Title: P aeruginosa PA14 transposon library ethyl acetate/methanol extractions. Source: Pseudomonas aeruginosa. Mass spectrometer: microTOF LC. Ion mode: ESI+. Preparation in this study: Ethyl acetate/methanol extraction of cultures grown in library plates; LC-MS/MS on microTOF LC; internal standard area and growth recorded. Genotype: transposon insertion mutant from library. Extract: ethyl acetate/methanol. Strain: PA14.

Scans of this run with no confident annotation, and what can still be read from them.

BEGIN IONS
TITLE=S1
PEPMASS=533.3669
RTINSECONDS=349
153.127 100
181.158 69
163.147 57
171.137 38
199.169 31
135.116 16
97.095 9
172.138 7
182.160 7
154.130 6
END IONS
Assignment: Tentatively CCCCCCCCCC(CC(=O)OC(CCCCCCC)CC(=O)O)OC1OC(C)C(O)C(O)C1O or a related isomer (C28H52O9, [M+H]+). Likely class: Fatty Acyls. (p = 0.52).
Ranked candidates for C28H52O9 [M+H]+: CCCCCCCCCC(CC(=O)OC(CCCCCCC)CC(=O)O)OC1OC(C)C(O)C(O)C1O: 0.26; CCCCCCCCCC(CC(=O)O)OC(=O)CC(CCCCCCC)OC1OC(C)C(O)C(O)C1O: 0.18; not listed: 0.56

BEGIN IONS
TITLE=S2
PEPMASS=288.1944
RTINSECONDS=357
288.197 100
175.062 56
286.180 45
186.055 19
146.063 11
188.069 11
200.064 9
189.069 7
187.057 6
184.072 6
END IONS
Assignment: Ion formula C18H26NO2+; adduct and structure open.

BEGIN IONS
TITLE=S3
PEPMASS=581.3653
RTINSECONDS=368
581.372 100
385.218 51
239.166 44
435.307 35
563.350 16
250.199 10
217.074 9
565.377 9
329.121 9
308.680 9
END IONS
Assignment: Likely formula C30H54O9 ([M+Na]+, ion C30H54NaO9+). Likely class: Fatty Acyls. A better scan would help confirm this. (p = 0.91).
Ranked candidates for C30H54O9 [M+Na]+: CCCCCCCC=CC(CC(=O)O)OC(=O)CC(CCCCCCCCC)OC1OC(C)C(O)C(O)C1O (in silico): 0.12; CCCCCCC=CCCCC(CC(=O)OC(CCCCCCC)CC(=O)O)OC1OC(C)C(O)C(O)C1O: 0.05; not listed: 0.83

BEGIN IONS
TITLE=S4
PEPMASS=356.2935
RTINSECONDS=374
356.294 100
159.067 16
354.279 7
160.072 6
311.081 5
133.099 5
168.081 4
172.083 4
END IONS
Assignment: Ion formula probably C24H38NO+. A better scan would help confirm this.

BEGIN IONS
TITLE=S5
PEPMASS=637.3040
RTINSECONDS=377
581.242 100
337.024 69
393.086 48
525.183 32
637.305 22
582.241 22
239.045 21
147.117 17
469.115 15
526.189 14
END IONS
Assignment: Assigned ions: 581.242 C29H43O8P2+, 525.183 C25H35O8P2+, 469.115 C21H27O8P2+, 393.086 C15H23O8P2+, 147.117 C11H15+. Ion formula probably C33H51O8P2+. (p = 0.58).
Ranked candidates for C33H50O8P2 [M+H]+: CC(C)(C)c1ccc(OP2(=O)OCC3(CO2)COP(=O)(Oc2ccc(C(C)(C)C)cc2C(C)(C)C)OC3)c(C(C)(C)C)c1: 0.47; not listed: 0.53

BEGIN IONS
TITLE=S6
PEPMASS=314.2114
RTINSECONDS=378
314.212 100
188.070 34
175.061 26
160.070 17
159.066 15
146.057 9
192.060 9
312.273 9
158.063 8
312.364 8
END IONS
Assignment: Likely formula C20H27NO2 ([M+H]+, ion C20H28NO2+).

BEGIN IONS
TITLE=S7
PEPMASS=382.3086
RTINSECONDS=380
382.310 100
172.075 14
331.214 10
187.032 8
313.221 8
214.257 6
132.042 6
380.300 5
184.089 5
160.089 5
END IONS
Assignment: Ion formula probably C26H40NO+. A better scan would help confirm this.

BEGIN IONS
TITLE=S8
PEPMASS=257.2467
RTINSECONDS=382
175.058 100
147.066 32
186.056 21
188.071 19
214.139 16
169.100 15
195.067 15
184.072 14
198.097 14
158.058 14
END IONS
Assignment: Ion formula probably C16H33O2+. A better scan would help confirm this. Much of the strong signal is not assigned to this ion.
